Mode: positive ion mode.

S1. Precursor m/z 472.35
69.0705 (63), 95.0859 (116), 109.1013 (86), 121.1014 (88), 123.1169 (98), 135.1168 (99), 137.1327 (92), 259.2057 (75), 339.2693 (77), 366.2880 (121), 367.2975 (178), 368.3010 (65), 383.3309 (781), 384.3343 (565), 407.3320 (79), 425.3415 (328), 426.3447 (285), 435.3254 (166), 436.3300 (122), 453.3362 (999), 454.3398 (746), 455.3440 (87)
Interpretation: Tentative composition C30H47O4+. The selected precursor is its M+1 isotope peak. (p = 0.74). It comes off at 7.2 min.

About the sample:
Organism or sample type: Euphorbiaceae
Acquired on: Q-Exactive Plus
Preparation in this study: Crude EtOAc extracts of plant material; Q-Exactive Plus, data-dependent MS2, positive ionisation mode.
Extract: ethyl acetate
Method: Q-Exactive Plus, ddMS2, positive mode
Setting: New Caledonia
Material: plant crude extract
Study: New Caledonian Euphorbiaceae part1
